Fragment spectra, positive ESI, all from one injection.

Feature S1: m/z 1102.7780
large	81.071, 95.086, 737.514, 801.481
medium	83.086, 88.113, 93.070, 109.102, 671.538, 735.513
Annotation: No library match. No confident formula. Fragments with one fitting formula: 109.102 C8H13+, 95.086 C7H11+, 93.070 C7H9+, 88.113 C5H14N+, 83.086 C6H11+, 81.071 C6H9+. RT = 15.3 min

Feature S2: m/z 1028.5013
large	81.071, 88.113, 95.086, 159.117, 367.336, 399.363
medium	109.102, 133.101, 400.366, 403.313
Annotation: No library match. No confident formula. Fragments with one fitting formula: 159.117 C12H15+, 133.101 C10H13+, 109.102 C8H13+, 95.086 C7H11+, 88.113 C5H14N+, 81.071 C6H9+. RT = 15.2 min

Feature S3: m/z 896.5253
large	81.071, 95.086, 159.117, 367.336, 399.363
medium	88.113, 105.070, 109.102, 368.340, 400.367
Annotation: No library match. No confident formula. Fragments with one fitting formula: 159.117 C12H15+, 109.102 C8H13+, 105.070 C8H9+, 95.086 C7H11+, 88.113 C5H14N+, 81.071 C6H9+. RT = 15.3 min

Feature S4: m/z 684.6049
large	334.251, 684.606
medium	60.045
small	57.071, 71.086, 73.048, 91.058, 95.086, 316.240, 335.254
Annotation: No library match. No confident formula. Fragments with one fitting formula: 95.086 C7H11+, 71.086 C5H11+, 60.045 C2H6NO+, 57.071 C4H9+. RT = 15.4 min

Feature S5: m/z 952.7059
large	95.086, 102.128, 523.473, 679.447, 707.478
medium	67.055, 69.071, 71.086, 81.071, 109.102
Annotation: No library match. No confident formula. Fragments with one fitting formula: 109.102 C8H13+, 102.128 C6H16N+, 95.086 C7H11+, 81.071 C6H9+, 71.086 C5H11+, 69.071 C5H9+, 67.055 C5H7+. RT = 15.3 min

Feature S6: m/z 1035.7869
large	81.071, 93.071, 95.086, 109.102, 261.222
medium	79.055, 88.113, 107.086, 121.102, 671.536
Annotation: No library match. No confident formula. Fragments with one fitting formula: 121.102 C9H13+, 109.102 C8H13+, 107.086 C8H11+, 95.086 C7H11+, 93.071 C7H9+, 88.113 C5H14N+, 81.071 C6H9+, 79.055 C6H7+. RT = 15.4 min

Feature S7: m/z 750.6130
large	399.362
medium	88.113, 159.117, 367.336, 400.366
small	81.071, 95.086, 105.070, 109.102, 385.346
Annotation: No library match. No confident formula. Fragments with one fitting formula: 159.117 C12H15+, 109.102 C8H13+, 105.070 C8H9+, 95.086 C7H11+, 88.113 C5H14N+, 81.071 C6H9+. RT = 15.3 min

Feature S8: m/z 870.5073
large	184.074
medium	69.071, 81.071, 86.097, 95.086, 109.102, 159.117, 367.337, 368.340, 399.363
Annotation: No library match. No confident formula. Fragments with one fitting formula: 159.117 C12H15+, 109.102 C8H13+, 95.086 C7H11+, 86.097 C5H12N+, 81.071 C6H9+, 69.071 C5H9+. RT = 15.2 min

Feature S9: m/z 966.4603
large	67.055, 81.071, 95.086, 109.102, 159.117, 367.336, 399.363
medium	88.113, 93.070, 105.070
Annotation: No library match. No confident formula. Fragments with one fitting formula: 159.117 C12H15+, 109.102 C8H13+, 105.070 C8H9+, 95.086 C7H11+, 93.070 C7H9+, 88.113 C5H14N+, 81.071 C6H9+, 67.055 C5H7+. RT = 15.4 min

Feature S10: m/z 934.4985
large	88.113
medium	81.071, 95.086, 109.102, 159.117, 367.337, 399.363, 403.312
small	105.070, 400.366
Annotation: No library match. No confident formula. Fragments with one fitting formula: 159.117 C12H15+, 109.102 C8H13+, 105.070 C8H9+, 95.086 C7H11+, 88.113 C5H14N+, 81.071 C6H9+. RT = 15.2 min

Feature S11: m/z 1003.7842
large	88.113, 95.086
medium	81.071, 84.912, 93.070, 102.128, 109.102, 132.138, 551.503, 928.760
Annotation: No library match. No confident formula. Mass differences fit C2H5NO2 to 928.760. Fragments with one fitting formula: 132.138 C7H18NO+, 109.102 C8H13+, 102.128 C6H16N+, 95.086 C7H11+, 93.070 C7H9+, 88.113 C5H14N+, 81.071 C6H9+. RT = 15.3 min

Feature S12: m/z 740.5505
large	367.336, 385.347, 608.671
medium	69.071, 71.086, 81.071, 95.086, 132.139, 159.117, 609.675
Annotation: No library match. No confident formula. Fragments with one fitting formula: 159.117 C12H15+, 132.139 C7H18NO+, 95.086 C7H11+, 81.071 C6H9+, 71.086 C5H11+, 69.071 C5H9+. RT = 15.4 min

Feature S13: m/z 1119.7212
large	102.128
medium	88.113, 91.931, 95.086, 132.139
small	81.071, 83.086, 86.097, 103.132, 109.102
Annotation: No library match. No confident formula. Fragments with one fitting formula: 132.139 C7H18NO+, 109.102 C8H13+, 102.128 C6H16N+, 95.086 C7H11+, 88.113 C5H14N+, 86.097 C5H12N+, 83.086 C6H11+, 81.071 C6H9+. RT = 15.3 min

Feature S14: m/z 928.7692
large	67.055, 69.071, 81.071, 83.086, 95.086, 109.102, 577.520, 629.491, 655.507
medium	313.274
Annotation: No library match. No confident formula. Fragments with one fitting formula: 109.102 C8H13+, 95.086 C7H11+, 83.086 C6H11+, 81.071 C6H9+, 69.071 C5H9+, 67.055 C5H7+. RT = 15.4 min

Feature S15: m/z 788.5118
large	184.074
medium	81.071, 86.097, 95.086, 367.336
small	69.071, 125.000, 159.117, 368.340, 385.347
Annotation: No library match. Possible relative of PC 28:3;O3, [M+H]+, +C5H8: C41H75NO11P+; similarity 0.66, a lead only. No confident formula. Fragments with one fitting formula: 159.117 C12H15+, 95.086 C7H11+, 86.097 C5H12N+, 81.071 C6H9+, 69.071 C5H9+. RT = 15.2 min

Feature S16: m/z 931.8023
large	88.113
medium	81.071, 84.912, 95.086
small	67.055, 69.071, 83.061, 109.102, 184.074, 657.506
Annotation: Ion formula probably C57H107N2O7+. This ion alone may not settle the call. Estimated probability 0.54. RT = 15.5 min.
Annotated peaks: 67.055 C5H7+; 69.071 C5H9+; 81.071 C6H9+; 83.061 C4H7N2+; 88.113 C5H14N+; 95.086 C7H11+; 109.102 C8H13+

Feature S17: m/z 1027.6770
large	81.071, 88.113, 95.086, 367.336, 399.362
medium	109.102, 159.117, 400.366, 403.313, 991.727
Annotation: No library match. No confident formula. Fragments with one fitting formula: 159.117 C12H15+, 109.102 C8H13+, 95.086 C7H11+, 88.113 C5H14N+, 81.071 C6H9+. RT = 15.2 min

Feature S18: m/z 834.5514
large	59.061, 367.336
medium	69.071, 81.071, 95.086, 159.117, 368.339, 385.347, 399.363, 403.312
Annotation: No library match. No confident formula. Fragments with one fitting formula: 159.117 C12H15+, 95.086 C7H11+, 81.071 C6H9+, 69.071 C5H9+, 59.061 C2H7N2+. RT = 15.3 min

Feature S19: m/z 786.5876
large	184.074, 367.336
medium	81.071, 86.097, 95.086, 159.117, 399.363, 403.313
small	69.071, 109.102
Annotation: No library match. No confident formula. Fragments with one fitting formula: 159.117 C12H15+, 109.102 C8H13+, 95.086 C7H11+, 86.097 C5H12N+, 81.071 C6H9+, 69.071 C5H9+. RT = 15.3 min

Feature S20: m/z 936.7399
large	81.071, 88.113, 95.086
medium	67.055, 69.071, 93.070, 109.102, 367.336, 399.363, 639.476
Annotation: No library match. No confident formula. Fragments with one fitting formula: 109.102 C8H13+, 95.086 C7H11+, 93.070 C7H9+, 88.113 C5H14N+, 81.071 C6H9+, 69.071 C5H9+, 67.055 C5H7+. RT = 15.2 min

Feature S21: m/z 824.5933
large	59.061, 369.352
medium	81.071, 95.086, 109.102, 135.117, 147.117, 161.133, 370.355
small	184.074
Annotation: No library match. No confident formula. Fragments with one fitting formula: 161.133 C12H17+, 147.117 C11H15+, 135.117 C10H15+, 109.102 C8H13+, 95.086 C7H11+, 81.071 C6H9+, 59.061 C2H7N2+. RT = 15.4 min

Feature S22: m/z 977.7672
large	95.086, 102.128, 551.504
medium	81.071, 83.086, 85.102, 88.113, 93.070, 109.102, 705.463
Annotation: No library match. No confident formula. Fragments with one fitting formula: 109.102 C8H13+, 102.128 C6H16N+, 95.086 C7H11+, 93.070 C7H9+, 88.113 C5H14N+, 85.102 C6H13+, 83.086 C6H11+, 81.071 C6H9+. RT = 15.3 min

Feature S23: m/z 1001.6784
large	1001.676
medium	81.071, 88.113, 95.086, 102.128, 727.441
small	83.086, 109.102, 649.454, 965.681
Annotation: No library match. No confident formula. Fragments with one fitting formula: 109.102 C8H13+, 102.128 C6H16N+, 95.086 C7H11+, 88.113 C5H14N+, 83.086 C6H11+, 81.071 C6H9+. RT = 15.2 min

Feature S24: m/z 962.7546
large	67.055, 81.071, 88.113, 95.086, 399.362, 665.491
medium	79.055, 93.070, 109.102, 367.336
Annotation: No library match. No confident formula. Fragments with one fitting formula: 109.102 C8H13+, 95.086 C7H11+, 93.070 C7H9+, 88.113 C5H14N+, 81.071 C6H9+, 79.055 C6H7+, 67.055 C5H7+. RT = 15.3 min

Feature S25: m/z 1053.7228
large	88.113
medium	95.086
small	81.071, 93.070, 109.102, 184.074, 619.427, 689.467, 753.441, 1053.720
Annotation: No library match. No confident formula. Fragments with one fitting formula: 109.102 C8H13+, 95.086 C7H11+, 93.070 C7H9+, 88.113 C5H14N+, 81.071 C6H9+. RT = 15.2 min

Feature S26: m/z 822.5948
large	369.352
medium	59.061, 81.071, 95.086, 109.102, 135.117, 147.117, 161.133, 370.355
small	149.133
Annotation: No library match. No confident formula. Fragments with one fitting formula: 161.133 C12H17+, 149.133 C11H17+, 147.117 C11H15+, 135.117 C10H15+, 109.102 C8H13+, 95.086 C7H11+, 81.071 C6H9+, 59.061 C2H7N2+. RT = 15.4 min

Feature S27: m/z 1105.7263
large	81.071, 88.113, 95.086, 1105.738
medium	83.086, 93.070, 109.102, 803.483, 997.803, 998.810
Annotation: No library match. No confident formula. Fragments with one fitting formula: 109.102 C8H13+, 95.086 C7H11+, 93.070 C7H9+, 88.113 C5H14N+, 83.086 C6H11+, 81.071 C6H9+. RT = 15.3 min

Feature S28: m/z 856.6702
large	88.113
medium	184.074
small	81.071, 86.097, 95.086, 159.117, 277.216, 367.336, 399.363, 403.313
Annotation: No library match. No confident formula. Fragments with one fitting formula: 159.117 C12H15+, 95.086 C7H11+, 88.113 C5H14N+, 81.071 C6H9+. RT = 15.3 min

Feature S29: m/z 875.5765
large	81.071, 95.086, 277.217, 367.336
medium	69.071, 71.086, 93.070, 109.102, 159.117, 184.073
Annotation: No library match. No confident formula. Fragments with one fitting formula: 159.117 C12H15+, 109.102 C8H13+, 95.086 C7H11+, 93.070 C7H9+, 81.071 C6H9+, 71.086 C5H11+, 69.071 C5H9+. RT = 15.2 min

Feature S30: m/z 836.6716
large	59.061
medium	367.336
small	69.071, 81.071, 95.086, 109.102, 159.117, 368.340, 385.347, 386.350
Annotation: Ion formula probably C51H91NNaO6+. This ion alone may not settle the call. Much of the strong signal is not assigned to this ion. RT = 15.2 min

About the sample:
Organism or sample type: Homo sapiens
MS platform: Q-Exactive
Preparation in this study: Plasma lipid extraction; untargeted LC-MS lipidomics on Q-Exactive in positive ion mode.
Material: plasma
Clinical group: normal control
Method: positive mode LC-MS, Q-Exactive
Study: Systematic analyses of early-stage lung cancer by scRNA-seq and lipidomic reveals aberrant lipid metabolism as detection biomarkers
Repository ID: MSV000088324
